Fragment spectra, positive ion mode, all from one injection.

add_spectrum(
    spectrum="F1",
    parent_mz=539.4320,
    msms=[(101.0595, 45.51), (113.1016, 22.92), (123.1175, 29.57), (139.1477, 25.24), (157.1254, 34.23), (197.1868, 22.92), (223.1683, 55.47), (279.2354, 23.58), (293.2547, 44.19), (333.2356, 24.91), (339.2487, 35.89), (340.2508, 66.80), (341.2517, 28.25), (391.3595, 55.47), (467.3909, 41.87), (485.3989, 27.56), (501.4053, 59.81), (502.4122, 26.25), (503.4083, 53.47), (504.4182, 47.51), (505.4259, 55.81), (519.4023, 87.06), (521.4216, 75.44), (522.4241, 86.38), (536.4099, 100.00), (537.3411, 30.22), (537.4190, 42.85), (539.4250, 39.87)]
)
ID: Ion formula probably C32H59O6+. A better scan would help confirm this. Eluted at 5.3 min.

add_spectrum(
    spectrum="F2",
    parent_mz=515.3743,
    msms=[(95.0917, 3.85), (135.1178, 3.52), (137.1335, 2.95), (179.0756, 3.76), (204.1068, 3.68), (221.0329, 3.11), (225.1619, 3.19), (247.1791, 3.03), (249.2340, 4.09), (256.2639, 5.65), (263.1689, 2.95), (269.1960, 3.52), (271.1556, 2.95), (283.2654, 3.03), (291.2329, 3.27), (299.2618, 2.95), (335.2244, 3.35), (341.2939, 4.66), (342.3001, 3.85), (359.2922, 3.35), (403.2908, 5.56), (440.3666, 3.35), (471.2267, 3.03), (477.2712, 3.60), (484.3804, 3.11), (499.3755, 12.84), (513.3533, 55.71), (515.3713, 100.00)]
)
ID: Low-mass fragments fit 137.1335 C10H17+, 135.1178 C10H15+. Eluted at 5.2 min.

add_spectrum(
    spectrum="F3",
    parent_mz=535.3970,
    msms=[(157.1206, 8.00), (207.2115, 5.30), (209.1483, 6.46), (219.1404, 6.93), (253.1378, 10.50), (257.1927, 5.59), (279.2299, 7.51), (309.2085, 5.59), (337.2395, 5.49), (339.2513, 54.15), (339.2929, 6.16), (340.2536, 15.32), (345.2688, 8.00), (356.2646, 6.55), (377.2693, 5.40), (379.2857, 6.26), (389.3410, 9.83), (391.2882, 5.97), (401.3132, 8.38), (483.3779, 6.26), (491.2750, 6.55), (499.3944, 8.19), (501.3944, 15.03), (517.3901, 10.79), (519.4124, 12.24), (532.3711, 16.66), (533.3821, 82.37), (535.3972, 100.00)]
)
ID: Losses from the precursor: H2O to 517.3901, C6H10O4 to 389.3410. Eluted at 5.2 min.

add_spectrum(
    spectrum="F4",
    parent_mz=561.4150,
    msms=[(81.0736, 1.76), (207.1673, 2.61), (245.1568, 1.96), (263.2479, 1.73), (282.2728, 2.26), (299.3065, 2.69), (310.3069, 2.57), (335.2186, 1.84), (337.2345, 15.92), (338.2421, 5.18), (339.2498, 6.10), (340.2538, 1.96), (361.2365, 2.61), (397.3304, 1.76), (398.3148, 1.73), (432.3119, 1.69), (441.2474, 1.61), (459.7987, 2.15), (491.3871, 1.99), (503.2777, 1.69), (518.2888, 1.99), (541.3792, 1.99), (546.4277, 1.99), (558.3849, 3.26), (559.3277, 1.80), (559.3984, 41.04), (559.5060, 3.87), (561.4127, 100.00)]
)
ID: Ion formula probably C32H58NaO6+. A better scan would help confirm this. Eluted at 5.3 min.

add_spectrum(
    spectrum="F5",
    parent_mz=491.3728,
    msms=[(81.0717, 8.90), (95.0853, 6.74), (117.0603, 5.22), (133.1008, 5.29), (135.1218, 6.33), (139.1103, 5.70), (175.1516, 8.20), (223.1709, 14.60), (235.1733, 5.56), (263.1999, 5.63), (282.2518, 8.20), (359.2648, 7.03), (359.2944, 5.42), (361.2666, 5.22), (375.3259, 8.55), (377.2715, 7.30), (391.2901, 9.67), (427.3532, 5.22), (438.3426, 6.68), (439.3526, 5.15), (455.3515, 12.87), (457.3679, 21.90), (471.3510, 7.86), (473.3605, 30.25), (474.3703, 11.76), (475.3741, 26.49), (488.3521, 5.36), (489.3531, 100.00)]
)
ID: Ion formula probably C30H51O5+. Eluted at 5.2 min.

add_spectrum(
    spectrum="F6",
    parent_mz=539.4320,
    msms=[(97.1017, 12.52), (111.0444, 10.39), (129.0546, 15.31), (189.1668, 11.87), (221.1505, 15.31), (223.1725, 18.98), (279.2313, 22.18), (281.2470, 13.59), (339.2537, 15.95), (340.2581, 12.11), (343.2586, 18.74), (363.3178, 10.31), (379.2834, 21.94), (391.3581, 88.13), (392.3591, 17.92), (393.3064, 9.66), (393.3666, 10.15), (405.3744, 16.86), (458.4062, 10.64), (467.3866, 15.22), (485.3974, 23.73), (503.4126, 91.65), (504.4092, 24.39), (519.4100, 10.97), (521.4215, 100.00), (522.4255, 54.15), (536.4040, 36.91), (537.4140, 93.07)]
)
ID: Ion formula probably C32H59O6+. Eluted at 5.3 min.

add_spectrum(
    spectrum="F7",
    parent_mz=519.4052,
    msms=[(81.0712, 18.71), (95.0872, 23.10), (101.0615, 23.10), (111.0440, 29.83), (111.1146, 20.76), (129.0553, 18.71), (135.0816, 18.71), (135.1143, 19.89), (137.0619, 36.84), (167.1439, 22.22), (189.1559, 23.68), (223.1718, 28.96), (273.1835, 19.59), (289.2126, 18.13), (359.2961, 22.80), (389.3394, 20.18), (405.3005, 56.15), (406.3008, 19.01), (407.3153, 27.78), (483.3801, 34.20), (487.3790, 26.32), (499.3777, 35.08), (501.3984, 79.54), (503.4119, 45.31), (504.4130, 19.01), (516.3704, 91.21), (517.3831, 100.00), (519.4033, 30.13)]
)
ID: Ion formula probably C32H55O5+. Eluted at 5.2 min.

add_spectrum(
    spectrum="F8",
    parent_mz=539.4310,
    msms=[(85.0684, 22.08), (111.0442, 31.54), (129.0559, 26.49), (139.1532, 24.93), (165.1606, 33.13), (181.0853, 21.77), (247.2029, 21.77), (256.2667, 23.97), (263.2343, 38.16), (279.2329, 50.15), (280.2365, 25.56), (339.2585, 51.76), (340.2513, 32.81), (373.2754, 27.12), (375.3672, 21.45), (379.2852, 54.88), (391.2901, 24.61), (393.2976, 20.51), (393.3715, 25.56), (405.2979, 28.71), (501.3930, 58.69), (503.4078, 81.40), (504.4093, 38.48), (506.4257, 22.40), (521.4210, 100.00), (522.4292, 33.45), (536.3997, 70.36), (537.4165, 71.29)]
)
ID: Ion formula probably C32H59O6+. Eluted at 5.3 min.

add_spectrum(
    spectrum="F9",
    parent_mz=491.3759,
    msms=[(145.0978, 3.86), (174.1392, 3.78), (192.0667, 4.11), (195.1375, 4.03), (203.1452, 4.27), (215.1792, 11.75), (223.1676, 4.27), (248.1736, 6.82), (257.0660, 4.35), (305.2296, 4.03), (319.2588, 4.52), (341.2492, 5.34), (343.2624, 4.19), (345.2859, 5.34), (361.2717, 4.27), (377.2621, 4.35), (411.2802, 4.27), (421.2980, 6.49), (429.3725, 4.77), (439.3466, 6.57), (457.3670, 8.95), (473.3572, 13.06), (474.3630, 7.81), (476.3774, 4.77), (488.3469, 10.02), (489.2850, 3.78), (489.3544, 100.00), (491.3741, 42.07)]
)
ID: Ion formula probably C30H51O5+. A better scan would help confirm this. Eluted at 5.1 min.

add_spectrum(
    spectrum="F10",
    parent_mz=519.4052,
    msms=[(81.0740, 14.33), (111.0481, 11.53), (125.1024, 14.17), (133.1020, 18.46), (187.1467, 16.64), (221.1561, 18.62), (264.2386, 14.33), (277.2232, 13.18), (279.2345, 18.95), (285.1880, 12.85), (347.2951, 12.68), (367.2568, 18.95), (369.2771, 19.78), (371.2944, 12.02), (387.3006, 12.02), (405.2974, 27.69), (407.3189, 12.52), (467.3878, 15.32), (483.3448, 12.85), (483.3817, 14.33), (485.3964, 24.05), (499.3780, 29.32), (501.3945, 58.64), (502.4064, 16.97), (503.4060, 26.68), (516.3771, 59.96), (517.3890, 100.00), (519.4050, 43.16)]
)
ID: Ion formula probably C32H55O5+. Eluted at 5.3 min.

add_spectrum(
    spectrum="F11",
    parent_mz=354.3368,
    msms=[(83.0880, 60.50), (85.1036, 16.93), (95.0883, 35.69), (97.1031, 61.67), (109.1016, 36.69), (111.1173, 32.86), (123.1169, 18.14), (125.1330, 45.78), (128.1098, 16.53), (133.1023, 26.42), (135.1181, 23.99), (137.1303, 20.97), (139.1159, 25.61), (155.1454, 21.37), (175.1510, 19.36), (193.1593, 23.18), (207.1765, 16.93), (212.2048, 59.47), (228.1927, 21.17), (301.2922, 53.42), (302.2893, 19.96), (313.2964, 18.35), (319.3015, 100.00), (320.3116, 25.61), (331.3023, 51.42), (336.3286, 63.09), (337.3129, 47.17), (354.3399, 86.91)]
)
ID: Composition C22H44NO2+; not identified further. Eluted at 5.3 min.

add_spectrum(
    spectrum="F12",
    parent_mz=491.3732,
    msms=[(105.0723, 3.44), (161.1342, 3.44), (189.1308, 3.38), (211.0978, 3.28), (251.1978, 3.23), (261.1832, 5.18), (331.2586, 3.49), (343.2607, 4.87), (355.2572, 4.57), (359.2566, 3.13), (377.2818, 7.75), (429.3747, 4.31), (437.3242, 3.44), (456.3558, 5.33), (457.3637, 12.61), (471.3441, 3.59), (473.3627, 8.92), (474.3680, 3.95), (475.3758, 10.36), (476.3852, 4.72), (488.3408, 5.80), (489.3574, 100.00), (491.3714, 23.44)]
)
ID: Ion formula probably C30H51O5+. Eluted at 5.2 min.

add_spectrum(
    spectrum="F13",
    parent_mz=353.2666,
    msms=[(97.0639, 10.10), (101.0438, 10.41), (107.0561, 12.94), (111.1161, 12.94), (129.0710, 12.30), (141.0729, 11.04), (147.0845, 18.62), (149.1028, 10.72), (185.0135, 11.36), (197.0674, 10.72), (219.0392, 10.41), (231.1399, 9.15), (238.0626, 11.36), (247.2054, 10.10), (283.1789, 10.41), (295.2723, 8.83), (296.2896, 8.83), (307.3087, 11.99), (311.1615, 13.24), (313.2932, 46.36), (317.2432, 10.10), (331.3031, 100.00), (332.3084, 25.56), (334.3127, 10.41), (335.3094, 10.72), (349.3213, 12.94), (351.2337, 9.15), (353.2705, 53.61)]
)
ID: Ion formula probably C19H38NaO4+. Another ion of the same compound would help confirm this. Much of the strong signal is not assigned to this ion. Eluted at 5.1 min.

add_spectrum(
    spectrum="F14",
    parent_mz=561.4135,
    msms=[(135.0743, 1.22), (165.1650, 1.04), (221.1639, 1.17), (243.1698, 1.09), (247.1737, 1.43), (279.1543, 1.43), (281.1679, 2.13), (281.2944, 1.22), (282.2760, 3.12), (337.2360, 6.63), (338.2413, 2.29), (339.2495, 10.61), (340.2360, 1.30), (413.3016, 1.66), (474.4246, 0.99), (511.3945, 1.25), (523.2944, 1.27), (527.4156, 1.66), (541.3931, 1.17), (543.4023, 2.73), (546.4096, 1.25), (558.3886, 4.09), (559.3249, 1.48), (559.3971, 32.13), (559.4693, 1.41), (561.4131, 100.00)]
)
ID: Ion formula probably C32H58NaO6+. A better scan would help confirm this. Eluted at 5.3 min.

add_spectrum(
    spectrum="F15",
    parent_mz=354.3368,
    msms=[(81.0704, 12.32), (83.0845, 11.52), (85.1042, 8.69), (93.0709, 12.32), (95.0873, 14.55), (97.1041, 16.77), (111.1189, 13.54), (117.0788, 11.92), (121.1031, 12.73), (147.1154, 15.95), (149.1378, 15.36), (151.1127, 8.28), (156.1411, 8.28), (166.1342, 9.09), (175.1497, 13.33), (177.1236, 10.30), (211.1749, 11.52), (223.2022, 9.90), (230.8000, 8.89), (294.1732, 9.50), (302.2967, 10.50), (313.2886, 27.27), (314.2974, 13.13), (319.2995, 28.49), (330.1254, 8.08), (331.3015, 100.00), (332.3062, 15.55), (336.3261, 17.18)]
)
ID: Ion formula probably C22H44NO2+. Much of the strong signal is not assigned to this ion. Eluted at 5.3 min.

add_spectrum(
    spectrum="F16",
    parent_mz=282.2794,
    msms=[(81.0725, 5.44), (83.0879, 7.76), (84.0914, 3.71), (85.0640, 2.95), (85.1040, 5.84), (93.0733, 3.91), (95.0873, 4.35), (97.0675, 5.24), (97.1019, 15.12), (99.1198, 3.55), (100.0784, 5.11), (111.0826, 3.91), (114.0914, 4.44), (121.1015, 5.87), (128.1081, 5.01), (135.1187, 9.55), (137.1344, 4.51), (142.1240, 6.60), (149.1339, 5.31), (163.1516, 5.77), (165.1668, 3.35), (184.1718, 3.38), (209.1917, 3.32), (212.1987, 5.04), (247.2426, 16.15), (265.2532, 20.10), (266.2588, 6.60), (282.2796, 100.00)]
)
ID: Composition C18H36NO+; not identified further. A better scan would help confirm this. Eluted at 5.2 min.

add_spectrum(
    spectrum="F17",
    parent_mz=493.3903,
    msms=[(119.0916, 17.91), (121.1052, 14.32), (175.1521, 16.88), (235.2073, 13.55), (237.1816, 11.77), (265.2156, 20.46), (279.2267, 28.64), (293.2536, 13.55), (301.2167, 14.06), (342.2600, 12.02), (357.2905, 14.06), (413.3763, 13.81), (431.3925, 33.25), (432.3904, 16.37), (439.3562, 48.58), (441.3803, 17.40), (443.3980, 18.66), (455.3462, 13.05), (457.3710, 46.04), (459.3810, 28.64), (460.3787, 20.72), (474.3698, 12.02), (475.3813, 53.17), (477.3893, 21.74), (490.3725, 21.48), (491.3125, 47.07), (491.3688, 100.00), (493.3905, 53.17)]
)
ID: Ion formula probably C30H53O5+. Eluted at 5.3 min.

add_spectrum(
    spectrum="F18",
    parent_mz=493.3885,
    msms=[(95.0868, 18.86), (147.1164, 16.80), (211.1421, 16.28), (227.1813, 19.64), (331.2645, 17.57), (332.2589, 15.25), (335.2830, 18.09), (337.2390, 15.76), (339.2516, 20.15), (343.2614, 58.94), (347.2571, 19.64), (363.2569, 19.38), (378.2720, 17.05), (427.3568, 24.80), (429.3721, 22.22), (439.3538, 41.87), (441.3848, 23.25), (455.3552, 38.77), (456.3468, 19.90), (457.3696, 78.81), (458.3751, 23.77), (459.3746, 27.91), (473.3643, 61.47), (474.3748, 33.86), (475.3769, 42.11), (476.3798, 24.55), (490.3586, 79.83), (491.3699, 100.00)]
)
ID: Ion formula probably C30H53O5+. Eluted at 5.2 min.

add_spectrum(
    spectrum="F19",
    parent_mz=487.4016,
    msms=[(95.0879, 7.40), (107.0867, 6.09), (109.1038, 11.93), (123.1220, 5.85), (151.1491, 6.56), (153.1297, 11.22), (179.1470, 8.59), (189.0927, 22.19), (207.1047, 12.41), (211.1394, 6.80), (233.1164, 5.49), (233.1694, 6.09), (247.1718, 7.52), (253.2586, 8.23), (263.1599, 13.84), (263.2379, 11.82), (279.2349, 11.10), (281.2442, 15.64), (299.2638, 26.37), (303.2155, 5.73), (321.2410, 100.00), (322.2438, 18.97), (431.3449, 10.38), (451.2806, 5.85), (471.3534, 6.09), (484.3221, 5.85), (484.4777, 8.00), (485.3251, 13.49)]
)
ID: Ion formula probably C28H55O6+. A better scan would help confirm this. Much of the strong signal is not assigned to this ion. Eluted at 5.3 min.

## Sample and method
Organism: Homo sapiens
Instrument: maXis
Study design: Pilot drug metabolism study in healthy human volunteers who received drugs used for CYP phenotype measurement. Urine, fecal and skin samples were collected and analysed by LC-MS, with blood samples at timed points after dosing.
Project: DrugMetabolism
